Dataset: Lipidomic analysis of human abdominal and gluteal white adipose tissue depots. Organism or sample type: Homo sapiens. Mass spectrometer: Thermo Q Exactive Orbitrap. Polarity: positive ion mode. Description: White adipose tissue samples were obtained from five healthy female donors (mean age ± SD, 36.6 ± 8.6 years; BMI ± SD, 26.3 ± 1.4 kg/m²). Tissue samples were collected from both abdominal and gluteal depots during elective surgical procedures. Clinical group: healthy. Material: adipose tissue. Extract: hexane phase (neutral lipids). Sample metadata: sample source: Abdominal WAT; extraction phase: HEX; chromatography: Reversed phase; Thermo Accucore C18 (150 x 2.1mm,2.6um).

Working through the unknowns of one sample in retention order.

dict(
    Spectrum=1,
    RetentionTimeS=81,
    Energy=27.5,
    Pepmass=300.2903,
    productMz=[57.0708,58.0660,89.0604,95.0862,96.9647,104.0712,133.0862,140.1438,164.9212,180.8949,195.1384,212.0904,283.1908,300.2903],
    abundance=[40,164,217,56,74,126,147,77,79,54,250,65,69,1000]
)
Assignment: Tentative composition C18H38NO2+. The spectrum may be mixed.

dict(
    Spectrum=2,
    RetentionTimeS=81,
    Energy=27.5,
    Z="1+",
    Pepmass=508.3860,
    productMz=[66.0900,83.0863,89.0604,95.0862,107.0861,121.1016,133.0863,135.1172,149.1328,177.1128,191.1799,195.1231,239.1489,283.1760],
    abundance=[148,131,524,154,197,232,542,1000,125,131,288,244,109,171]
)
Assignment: Likely formula C26H50O8 ([M+NH4]+, ion C26H54NO8+). Estimated probability 0.78.
Assigned peaks: 83.0863 = C6H11+; 89.0604 = C4H9O2+; 95.0862 = C7H11+; 107.0861 = C8H11+; 133.0863 = C6H13O3+; 149.1328 = C11H17+; 177.1128 = C8H17O4+; 191.1799 = C14H23+; 195.1231 = C8H19O5+; 283.1760 = C12H27O7+

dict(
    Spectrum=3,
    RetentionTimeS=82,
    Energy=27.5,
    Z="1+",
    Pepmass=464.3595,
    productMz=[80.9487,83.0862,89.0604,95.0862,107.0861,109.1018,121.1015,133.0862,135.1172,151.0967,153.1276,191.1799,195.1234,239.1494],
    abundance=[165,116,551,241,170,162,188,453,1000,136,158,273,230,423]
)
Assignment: Tentative composition C24H50NO7+. This spectrum alone may not be enough to confirm it. Estimated probability 0.81.
Ranked candidates for C24H46O7 [M+NH4]+: Tetraethylene glycol di(2-ethylhexanoate), CCCCC(CC)C(=O)OCCOCCOCCOCCOC(=O)C(CC)CCCC (0.48); 2-[2-[2-(2-octanoyloxyethoxy)ethoxy]ethoxy]ethyl octanoate, CCCCCCCC(=O)OCCOCCOCCOCCOC(=O)CCCCCCC (0.03); something else (0.49)
Assigned peaks: 83.0862 = C6H11+; 95.0862 = C7H11+; 107.0861 = C8H11+; 109.1018 = C8H13+; 151.0967 = C6H15O4+; 153.1276 = C10H17O+; 191.1799 = C14H23+; 195.1234 = C8H19O5+; 239.1494 = C10H23O6+

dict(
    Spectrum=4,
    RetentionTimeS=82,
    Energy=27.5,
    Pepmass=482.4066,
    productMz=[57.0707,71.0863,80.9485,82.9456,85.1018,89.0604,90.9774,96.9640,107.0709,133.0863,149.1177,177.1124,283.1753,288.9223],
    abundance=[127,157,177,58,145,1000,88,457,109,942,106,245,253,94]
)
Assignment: Likely formula C25H52O7 ([M+NH4]+, ion C25H56NO7+). Estimated probability 0.88.
Ranked candidates for C25H52O7 [M+NH4]+: CCCCCCCCCCCCCOCCOCCOCCOCCOCCOCCO (0.23); CCCCCCCCCCCC(C)OCCOCCOCCOCCOCCOCCO (in silico) (0.06); something else (0.71)
Assigned peaks: 57.0707 = C4H9+; 71.0863 = C5H11+; 85.1018 = C6H13+; 107.0709 = C4H11O3+; 149.1177 = C7H17O3+

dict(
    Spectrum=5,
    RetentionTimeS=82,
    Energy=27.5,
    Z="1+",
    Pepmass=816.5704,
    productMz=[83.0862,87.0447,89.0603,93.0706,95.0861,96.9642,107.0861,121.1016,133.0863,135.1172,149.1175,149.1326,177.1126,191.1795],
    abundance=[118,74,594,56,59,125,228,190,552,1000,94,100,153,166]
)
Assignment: Tentative composition C40H82NO15+. This spectrum alone may not be enough to confirm it. Estimated probability 0.83.
Ranked candidates for C40H78O15 [M+NH4]+: CCCCCCCC(=O)OCCOCCOCCOCCOCCOCCOCCOCCOCCOCCOCCOCCOC(=O)CCCCCCC (0.31); CCCCCCCCCC(=O)OCCOCCOCCOCCOCCOCCOCCOCCOCCOCCOCCOCCOC(=O)CCCCC (0.08); CCCCC(CC)C(=O)OCCOCCOCCOCCOCCOCCOCCOCCOCCOCCOCCOCCOC(=O)C(CC)CCCC (0.08); CCCCCCCC(=O)OCCOCCOCCOCCOCCOCCOCCOCCOCCOCCOCCOCCOC(=O)C(CC)CCCC (0.06); something else (0.47)
Assigned peaks: 83.0862 = C6H11+; 87.0447 = C4H7O2+; 89.0603 = C4H9O2+; 93.0706 = C7H9+; 95.0861 = C7H11+; 107.0861 = C8H11+; 133.0863 = C6H13O3+; 149.1175 = C7H17O3+; 149.1326 = C11H17+; 177.1126 = C8H17O4+; 191.1795 = C14H23+

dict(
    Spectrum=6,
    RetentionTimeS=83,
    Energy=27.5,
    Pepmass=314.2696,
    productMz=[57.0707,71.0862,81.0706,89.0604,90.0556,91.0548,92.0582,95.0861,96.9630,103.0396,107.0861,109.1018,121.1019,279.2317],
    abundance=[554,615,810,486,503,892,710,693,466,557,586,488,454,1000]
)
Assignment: Composition C18H36NO3+; not identified further. Estimated probability 0.96.
Ranked candidates for C18H35NO3 [M+H]+: 2-(pentadecanoylamino)propanoic acid, CCCCCCCCCCCCCCC(=O)NC(C)C(=O)O (0.09); something else (0.91)
Assigned peaks: 57.0707 = C4H9+; 71.0862 = C5H11+; 81.0706 = C6H9+; 90.0556 = C3H8NO2+; 91.0548 = C7H7+; 95.0861 = C7H11+; 103.0396 = C4H7O3+; 107.0861 = C8H11+; 109.1018 = C8H13+

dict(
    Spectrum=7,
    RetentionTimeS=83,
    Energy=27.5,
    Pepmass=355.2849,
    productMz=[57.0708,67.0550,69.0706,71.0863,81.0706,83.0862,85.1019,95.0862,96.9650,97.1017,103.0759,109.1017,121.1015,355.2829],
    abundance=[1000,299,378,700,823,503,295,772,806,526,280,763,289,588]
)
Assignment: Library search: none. No confident formula. Fragments with one fitting formula: 109.1017 C8H13+, 103.0759 C5H11O2+, 97.1017 C7H13+, 95.0862 C7H11+, 85.1019 C6H13+, 83.0862 C6H11+, 81.0706 C6H9+, 71.0863 C5H11+, 69.0706 C5H9+, 67.0550 C5H7+, 57.0708 C4H9+.

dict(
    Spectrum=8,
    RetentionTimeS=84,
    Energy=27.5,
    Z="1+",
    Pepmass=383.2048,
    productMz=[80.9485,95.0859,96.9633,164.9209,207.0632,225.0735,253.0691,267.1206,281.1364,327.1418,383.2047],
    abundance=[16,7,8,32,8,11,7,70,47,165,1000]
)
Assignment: Likely Tributyl citrate, CCCCOC(=O)CC(O)(CC(=O)OCCCC)C(=O)OCCCC (C18H32O7, [M+Na]+). Likely class: Carboxylic acids and derivatives. Estimated probability 0.88.
Ranked candidates for C18H32O7 [M+Na]+: Tributyl citrate, CCCCOC(=O)CC(O)(CC(=O)OCCCC)C(=O)OCCCC (0.88); tris(2-methylpropyl) 2-hydroxypropane-1,2,3-tricarboxylate, CC(C)COC(=O)CC(O)(CC(=O)OCC(C)C)C(=O)OCC(C)C (0.06); something else (0.06)
Assigned peaks: 95.0859 = C7H11+; 207.0632 = C9H12NaO4+; 225.0735 = C9H14NaO5+; 253.0691 = C10H14NaO6+; 267.1206 = C12H20NaO5+; 281.1364 = C13H22NaO5+; 327.1418 = C14H24NaO7+ loss of C4H8; 383.2047 = precursor

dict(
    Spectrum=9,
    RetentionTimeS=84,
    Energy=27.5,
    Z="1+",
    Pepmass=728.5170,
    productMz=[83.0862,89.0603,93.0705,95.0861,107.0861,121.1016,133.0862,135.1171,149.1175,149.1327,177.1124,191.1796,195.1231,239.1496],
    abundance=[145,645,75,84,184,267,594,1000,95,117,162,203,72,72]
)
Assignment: Tentative composition C36H74NO13+. This spectrum alone may not be enough to confirm it. Estimated probability 0.81.
Ranked candidates for C36H70O13 [M+NH4]+: CCCCCCCCCC(=O)OCCOCCOCCOCCOCCOCCOCCOCCOCCOCCOC(=O)CCCCC (0.12); CCCCC(CC)C(=O)OCCOCCOCCOCCOCCOCCOCCOCCOCCOCCOC(=O)C(CC)CCCC (0.08); CCCCCCCC(=O)OCCOCCOCCOCCOCCOCCOCCOCCOCCOCCOC(=O)C(CC)CCCC (0.04); something else (0.76)
Assigned peaks: 83.0862 = C6H11+; 89.0603 = C4H9O2+; 93.0705 = C7H9+; 95.0861 = C7H11+; 107.0861 = C8H11+; 133.0862 = C6H13O3+; 149.1175 = C7H17O3+; 149.1327 = C11H17+; 177.1124 = C8H17O4+; 191.1796 = C14H23+; 195.1231 = C8H19O5+; 239.1496 = C10H23O6+

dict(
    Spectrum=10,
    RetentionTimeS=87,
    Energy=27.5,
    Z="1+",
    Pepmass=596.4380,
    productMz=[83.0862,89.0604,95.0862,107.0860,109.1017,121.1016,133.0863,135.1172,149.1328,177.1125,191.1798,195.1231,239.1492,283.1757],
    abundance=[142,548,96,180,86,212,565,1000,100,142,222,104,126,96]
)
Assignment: Tentative composition C30H62NO10+. Estimated probability 0.52.
Assigned peaks: 83.0862 = C6H11+; 89.0604 = C4H9O2+; 95.0862 = C7H11+; 107.0860 = C8H11+; 109.1017 = C8H13+; 133.0863 = C6H13O3+; 149.1328 = C11H17+; 177.1125 = C8H17O4+; 191.1798 = C14H23+; 195.1231 = C8H19O5+; 239.1492 = C10H23O6+; 283.1757 = C12H27O7+

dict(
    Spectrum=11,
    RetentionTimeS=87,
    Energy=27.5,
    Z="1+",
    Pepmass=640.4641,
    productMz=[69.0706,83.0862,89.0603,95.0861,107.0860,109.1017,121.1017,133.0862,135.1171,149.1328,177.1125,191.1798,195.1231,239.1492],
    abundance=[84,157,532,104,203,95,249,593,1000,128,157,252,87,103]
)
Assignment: Tentative composition C32H66NO11+. This spectrum alone may not be enough to confirm it. Estimated probability 0.79.
Assigned peaks: 69.0706 = C5H9+; 83.0862 = C6H11+; 89.0603 = C4H9O2+; 95.0861 = C7H11+; 107.0860 = C8H11+; 109.1017 = C8H13+; 133.0862 = C6H13O3+; 149.1328 = C11H17+; 177.1125 = C8H17O4+; 191.1798 = C14H23+; 195.1231 = C8H19O5+; 239.1492 = C10H23O6+

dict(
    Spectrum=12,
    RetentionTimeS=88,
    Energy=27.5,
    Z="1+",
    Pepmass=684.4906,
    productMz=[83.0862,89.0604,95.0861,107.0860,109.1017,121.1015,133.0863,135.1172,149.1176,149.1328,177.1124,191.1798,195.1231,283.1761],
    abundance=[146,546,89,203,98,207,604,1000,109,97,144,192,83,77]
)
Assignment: Likely formula C34H66O12 ([M+NH4]+, ion C34H70NO12+). Estimated probability 0.70.
Ranked candidates for C34H66O12 [M+NH4]+: CC(C)CC(C)(C#CC(C)(CC(C)C)OCCOCCOCCOCCOCCO)OCCOCCOCCOCCOCCO (0.35); something else (0.65)
Assigned peaks: 83.0862 = C6H11+; 89.0604 = C4H9O2+; 95.0861 = C7H11+; 107.0860 = C8H11+; 109.1017 = C8H13+; 133.0863 = C6H13O3+; 149.1176 = C7H17O3+; 149.1328 = C11H17+; 177.1124 = C8H17O4+; 191.1798 = C14H23+; 195.1231 = C8H19O5+; 283.1761 = C12H27O7+

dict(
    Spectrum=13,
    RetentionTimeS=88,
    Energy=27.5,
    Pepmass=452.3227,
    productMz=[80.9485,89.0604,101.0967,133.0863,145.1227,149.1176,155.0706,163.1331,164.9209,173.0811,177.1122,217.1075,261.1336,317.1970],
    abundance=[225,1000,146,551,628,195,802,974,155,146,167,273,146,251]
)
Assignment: Likely Bis[2-(2-butoxyethoxy)ethyl] hexandioate, CCCCOCCOCCOC(=O)CCCCC(=O)OCCOCCOCCCC (C22H42O8, [M+NH4]+). Estimated probability 0.71.
Ranked candidates for C22H42O8 [M+NH4]+: Bis[2-(2-butoxyethoxy)ethyl] hexandioate, CCCCOCCOCCOC(=O)CCCCC(=O)OCCOCCOCCCC (0.71); something else (0.29)
Assigned peaks: 89.0604 = C4H9O2+; 101.0967 = C6H13O+ (piece *CCOCCCC); 133.0863 = C6H13O3+; 145.1227 = C8H17O2+ (piece *CCOCCOCCCC); 149.1176 = C7H17O3+; 155.0706 = C8H11O3+; 163.1331 = C8H19O3+ (piece *OCCOCCOCCCC); 173.0811 = C8H13O4+; 177.1122 = C8H17O4+; 217.1075 = C10H17O5+

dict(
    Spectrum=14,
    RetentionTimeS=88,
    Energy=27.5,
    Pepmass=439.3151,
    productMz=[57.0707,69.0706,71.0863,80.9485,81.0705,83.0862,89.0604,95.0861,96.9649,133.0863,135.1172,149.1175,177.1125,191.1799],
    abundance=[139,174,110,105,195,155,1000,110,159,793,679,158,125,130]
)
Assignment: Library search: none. No confident formula. Fragments with one fitting formula: 149.1175 C7H17O3+, 133.0863 C6H13O3+, 95.0861 C7H11+, 89.0604 C4H9O2+, 83.0862 C6H11+, 81.0705 C6H9+, 71.0863 C5H11+, 69.0706 C5H9+, 57.0707 C4H9+.

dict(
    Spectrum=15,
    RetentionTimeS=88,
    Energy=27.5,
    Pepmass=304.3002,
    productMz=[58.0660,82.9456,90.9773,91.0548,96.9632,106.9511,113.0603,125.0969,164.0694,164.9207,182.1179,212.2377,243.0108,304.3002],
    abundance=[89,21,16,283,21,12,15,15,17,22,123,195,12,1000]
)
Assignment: Tentatively Benzododecinium, CCCCCCCCCCCC[N+](C)(C)Cc1ccccc1 or a related isomer (C21H38N, [M]+). Likely class: Benzene and substituted derivatives. This scan alone may not settle the call. Estimated probability 0.52.
Ranked candidates for C21H38N [M]+: Benzododecinium, CCCCCCCCCCCC[N+](C)(C)Cc1ccccc1 (0.52); something else (0.48)
Assigned peaks: 58.0660 = C3H8N+; 91.0548 = C7H7+; 212.2377 = C14H30N+ loss of C7H8; 304.3002 = precursor

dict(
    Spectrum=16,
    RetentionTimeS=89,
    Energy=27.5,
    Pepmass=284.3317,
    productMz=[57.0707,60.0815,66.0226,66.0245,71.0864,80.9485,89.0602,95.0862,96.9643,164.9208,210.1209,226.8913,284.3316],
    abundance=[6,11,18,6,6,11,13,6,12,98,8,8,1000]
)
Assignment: Tentative composition C19H42N+. This spectrum alone may not be enough to confirm it.

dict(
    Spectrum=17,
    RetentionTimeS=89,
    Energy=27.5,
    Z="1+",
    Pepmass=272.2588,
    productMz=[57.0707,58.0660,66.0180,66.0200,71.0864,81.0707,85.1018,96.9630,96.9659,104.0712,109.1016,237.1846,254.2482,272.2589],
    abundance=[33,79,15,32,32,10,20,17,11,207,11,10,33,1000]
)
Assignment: Likely 2-(Dodecyldimethylammonio)acetate, CCCCCCCCCCCC[N+](C)(C)CC(=O)[O-] or a close isomer (C16H33NO2, [M+H]+). Estimated probability 0.71.
Ranked candidates for C16H33NO2 [M+H]+: 2-(Dodecyldimethylammonio)acetate, CCCCCCCCCCCC[N+](C)(C)CC(=O)[O-] (0.71); something else (0.29)
Assigned peaks: 57.0707 = C4H9+; 58.0660 = C3H8N+; 71.0864 = C5H11+; 81.0707 = C6H9+; 85.1018 = C6H13+; 104.0712 = C4H10NO2+; 109.1016 = C8H13+; 254.2482 = C16H32NO+ loss of H2O; 272.2589 = precursor

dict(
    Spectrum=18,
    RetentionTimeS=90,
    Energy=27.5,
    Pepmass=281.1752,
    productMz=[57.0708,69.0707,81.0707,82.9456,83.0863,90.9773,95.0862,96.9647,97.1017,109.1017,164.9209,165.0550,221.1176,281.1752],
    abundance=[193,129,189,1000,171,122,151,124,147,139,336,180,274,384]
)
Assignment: Likely formula C16H24O4 ([M+H]+, ion C16H25O4+).

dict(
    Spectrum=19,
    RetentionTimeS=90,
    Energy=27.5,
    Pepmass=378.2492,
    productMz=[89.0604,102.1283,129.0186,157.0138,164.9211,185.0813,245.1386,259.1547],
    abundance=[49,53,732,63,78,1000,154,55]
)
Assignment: Likely Tributyl citrate, CCCCOC(=O)CC(O)(CC(=O)OCCCC)C(=O)OCCCC (C18H32O7, [M+NH4]+). Likely class: Carboxylic acids and derivatives. Estimated probability 0.72.
Ranked candidates for C18H32O7 [M+NH4]+: Tributyl citrate, CCCCOC(=O)CC(O)(CC(=O)OCCCC)C(=O)OCCCC (0.72); tris(2-methylpropyl) 2-hydroxypropane-1,2,3-tricarboxylate, CC(C)COC(=O)CC(O)(CC(=O)OCC(C)C)C(=O)OCC(C)C (0.05); dibutyl 2-(1-butylperoxyethenyl)-2-hydroxybutanedioate, C=C(OOCCCC)C(O)(CC(=O)OCCCC)C(=O)OCCCC (0.03); something else (0.20)
Assigned peaks: 89.0604 = C4H9O2+; 129.0186 = C5H5O4+; 157.0138 = C6H5O5+; 185.0813 = C9H13O4+; 245.1386 = C12H21O5+ (piece *C(O)(CC(=O)OCCCC)C(=O)OCCCC); 259.1547 = C13H23O5+

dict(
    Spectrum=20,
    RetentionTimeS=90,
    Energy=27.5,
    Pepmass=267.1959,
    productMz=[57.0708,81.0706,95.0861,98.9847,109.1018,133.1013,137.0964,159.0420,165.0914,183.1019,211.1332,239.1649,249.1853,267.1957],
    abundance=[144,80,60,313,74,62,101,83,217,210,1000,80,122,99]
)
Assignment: Likely formula C16H26O3 ([M+H]+, ion C16H27O3+). Estimated probability 0.82.
Assigned peaks: 57.0708 = C4H9+; 81.0706 = C6H9+; 95.0861 = C7H11+; 109.1018 = C8H13+; 133.1013 = C10H13+; 137.0964 = C9H13O+; 165.0914 = C10H13O2+; 183.1019 = C10H15O3+ loss of C6H12; 211.1332 = C12H19O3+ loss of C4H8; 239.1649 = C14H23O3+ loss of C2H4; 249.1853 = C16H25O2+ loss of H2O; 267.1957 = precursor

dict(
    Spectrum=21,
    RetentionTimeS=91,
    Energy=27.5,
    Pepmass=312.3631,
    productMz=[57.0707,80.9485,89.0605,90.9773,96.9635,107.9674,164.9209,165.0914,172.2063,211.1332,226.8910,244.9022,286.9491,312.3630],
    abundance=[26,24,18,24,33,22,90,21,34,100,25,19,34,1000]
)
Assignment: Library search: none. No confident formula. Fragments with one fitting formula: 172.2063 C11H26N+, 89.0605 C4H9O2+, 57.0707 C4H9+.

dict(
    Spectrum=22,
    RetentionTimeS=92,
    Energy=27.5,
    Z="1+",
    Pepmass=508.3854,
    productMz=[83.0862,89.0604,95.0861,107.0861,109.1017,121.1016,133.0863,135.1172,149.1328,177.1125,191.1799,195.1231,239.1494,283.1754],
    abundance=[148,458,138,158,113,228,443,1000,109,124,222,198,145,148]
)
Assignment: Likely formula C26H50O8 ([M+NH4]+, ion C26H54NO8+). Estimated probability 0.78.
Assigned peaks: 83.0862 = C6H11+; 89.0604 = C4H9O2+; 95.0861 = C7H11+; 107.0861 = C8H11+; 109.1017 = C8H13+; 133.0863 = C6H13O3+; 149.1328 = C11H17+; 177.1125 = C8H17O4+; 191.1799 = C14H23+; 195.1231 = C8H19O5+; 239.1494 = C10H23O6+

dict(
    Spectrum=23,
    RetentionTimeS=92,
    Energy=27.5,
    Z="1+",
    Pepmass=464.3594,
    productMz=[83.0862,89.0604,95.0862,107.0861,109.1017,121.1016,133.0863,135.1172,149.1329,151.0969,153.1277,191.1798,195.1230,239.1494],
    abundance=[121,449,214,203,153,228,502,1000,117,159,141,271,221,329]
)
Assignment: Tentative composition C24H50NO7+. This spectrum alone may not be enough to confirm it. Estimated probability 0.81.
Ranked candidates for C24H46O7 [M+NH4]+: Tetraethylene glycol di(2-ethylhexanoate), CCCCC(CC)C(=O)OCCOCCOCCOCCOC(=O)C(CC)CCCC (0.48); 2-[2-[2-(2-octanoyloxyethoxy)ethoxy]ethoxy]ethyl octanoate, CCCCCCCC(=O)OCCOCCOCCOCCOC(=O)CCCCCCC (0.03); something else (0.49)
Assigned peaks: 83.0862 = C6H11+; 95.0862 = C7H11+; 107.0861 = C8H11+; 109.1017 = C8H13+; 149.1329 = C11H17+; 151.0969 = C6H15O4+; 153.1277 = C10H17O+; 191.1798 = C14H23+; 195.1230 = C8H19O5+; 239.1494 = C10H23O6+

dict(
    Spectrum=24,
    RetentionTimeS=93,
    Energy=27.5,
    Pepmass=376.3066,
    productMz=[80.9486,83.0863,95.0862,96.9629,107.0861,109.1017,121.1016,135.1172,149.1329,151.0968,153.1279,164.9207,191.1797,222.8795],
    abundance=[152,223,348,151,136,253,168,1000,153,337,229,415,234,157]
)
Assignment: Tentative composition C20H42NO5+. Estimated probability 0.67.
Assigned peaks: 83.0863 = C6H11+; 95.0862 = C7H11+; 107.0861 = C8H11+; 109.1017 = C8H13+; 149.1329 = C11H17+; 151.0968 = C6H15O4+; 153.1279 = C10H17O+; 191.1797 = C14H23+

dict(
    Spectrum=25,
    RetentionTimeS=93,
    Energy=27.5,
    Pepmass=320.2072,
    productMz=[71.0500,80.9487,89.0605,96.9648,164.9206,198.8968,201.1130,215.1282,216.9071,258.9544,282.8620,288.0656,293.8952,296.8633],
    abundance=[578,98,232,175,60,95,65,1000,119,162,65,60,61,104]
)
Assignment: Tentatively Tributyrin (C4:0), CCCC(=O)OCC(COC(=O)CCC)OC(=O)CCC (C15H26O6, [M+NH4]+). Likely class: Glycerolipids. Estimated probability 0.67.
Ranked candidates for C15H26O6 [M+NH4]+: Tributyrin (C4:0), CCCC(=O)OCC(COC(=O)CCC)OC(=O)CCC (0.67); 2,3-bis(2-methylpropanoyloxy)propyl 2-methylpropanoate, CC(C)C(=O)OCC(COC(=O)C(C)C)OC(=O)C(C)C (0.08); something else (0.25)
Assigned peaks: 71.0500 = C4H7O+; 89.0605 = C4H9O2+; 201.1130 = C10H17O4+; 215.1282 = C11H19O4+

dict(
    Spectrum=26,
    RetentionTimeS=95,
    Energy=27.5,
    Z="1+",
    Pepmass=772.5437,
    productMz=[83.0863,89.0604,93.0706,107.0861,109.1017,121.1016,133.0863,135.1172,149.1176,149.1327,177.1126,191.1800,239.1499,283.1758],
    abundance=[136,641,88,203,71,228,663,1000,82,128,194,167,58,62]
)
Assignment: Tentative composition C38H78NO14+. This spectrum alone may not be enough to confirm it. Estimated probability 0.80.
Assigned peaks: 83.0863 = C6H11+; 89.0604 = C4H9O2+; 93.0706 = C7H9+; 107.0861 = C8H11+; 109.1017 = C8H13+; 133.0863 = C6H13O3+; 149.1176 = C7H17O3+; 149.1327 = C11H17+; 177.1126 = C8H17O4+; 191.1800 = C14H23+; 239.1499 = C10H23O6+; 283.1758 = C12H27O7+

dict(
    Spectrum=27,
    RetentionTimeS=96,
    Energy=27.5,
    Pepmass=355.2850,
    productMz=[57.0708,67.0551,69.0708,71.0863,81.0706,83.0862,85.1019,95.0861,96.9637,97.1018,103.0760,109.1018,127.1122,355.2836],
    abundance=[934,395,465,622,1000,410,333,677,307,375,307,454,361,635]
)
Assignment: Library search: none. No confident formula. Fragments with one fitting formula: 127.1122 C8H15O+, 109.1018 C8H13+, 103.0760 C5H11O2+, 97.1018 C7H13+, 95.0861 C7H11+, 85.1019 C6H13+, 83.0862 C6H11+, 81.0706 C6H9+, 71.0863 C5H11+, 69.0708 C5H9+, 67.0551 C5H7+.

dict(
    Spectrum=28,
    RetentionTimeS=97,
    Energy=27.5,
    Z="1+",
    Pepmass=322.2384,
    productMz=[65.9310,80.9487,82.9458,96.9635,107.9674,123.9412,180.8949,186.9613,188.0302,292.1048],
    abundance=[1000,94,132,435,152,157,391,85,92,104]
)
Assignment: Tentative composition C19H32NO3+. This scan alone may not settle the call. Some main peaks are unassigned, so the spectrum may be mixed.

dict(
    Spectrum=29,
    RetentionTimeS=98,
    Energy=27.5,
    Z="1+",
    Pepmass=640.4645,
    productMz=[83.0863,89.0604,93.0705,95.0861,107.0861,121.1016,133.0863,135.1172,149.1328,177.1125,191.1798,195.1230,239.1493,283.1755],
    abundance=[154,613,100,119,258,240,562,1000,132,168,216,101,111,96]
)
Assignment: Tentative composition C32H66NO11+. This spectrum alone may not be enough to confirm it. Estimated probability 0.79.
Assigned peaks: 83.0863 = C6H11+; 89.0604 = C4H9O2+; 93.0705 = C7H9+; 95.0861 = C7H11+; 107.0861 = C8H11+; 133.0863 = C6H13O3+; 149.1328 = C11H17+; 177.1125 = C8H17O4+; 191.1798 = C14H23+; 195.1230 = C8H19O5+; 239.1493 = C10H23O6+; 283.1755 = C12H27O7+
